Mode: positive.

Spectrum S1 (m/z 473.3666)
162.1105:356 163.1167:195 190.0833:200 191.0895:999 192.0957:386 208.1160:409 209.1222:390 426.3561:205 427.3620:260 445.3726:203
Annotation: Losses from the precursor: CO to 445.3726, CH2O2 to 427.3620. Retention time: 425 s.

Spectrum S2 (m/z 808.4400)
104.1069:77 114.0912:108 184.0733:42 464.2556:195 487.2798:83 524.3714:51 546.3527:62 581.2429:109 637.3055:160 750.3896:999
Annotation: By mass alone: 114.0912 C6H12NO+, 104.1069 C5H14NO+. Retention time: 540 s.

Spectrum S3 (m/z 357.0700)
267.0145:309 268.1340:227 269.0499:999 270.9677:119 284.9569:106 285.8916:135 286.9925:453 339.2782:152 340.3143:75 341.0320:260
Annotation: Formula candidates: C18H14FN2O3S+ (40% of fragment height). Retention time: 819 s.

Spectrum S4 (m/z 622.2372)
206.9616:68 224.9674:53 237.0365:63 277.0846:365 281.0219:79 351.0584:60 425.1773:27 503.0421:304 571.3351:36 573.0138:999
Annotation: Likely siloxane background ion. A better scan would help confirm this. Retention time: 966 s.

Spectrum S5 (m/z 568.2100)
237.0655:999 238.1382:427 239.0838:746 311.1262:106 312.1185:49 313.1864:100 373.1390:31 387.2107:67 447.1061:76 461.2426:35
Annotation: Formula candidates: C29H34N3O7S+ (81% of fragment height). Retention time: 1058 s.

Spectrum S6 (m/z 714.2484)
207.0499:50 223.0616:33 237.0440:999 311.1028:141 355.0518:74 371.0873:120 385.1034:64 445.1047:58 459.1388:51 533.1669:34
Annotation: No confident match or formula. Retention time: 1270 s.

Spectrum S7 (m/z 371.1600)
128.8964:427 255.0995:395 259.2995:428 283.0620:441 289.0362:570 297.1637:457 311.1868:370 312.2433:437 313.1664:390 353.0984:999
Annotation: Not annotated. Retention time: 1920 s.

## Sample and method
Mass spectrometer: LTQ Velos ETD
Method: LC-MS/MS lipidomics positive mode
Run type: pooled QC
Dataset: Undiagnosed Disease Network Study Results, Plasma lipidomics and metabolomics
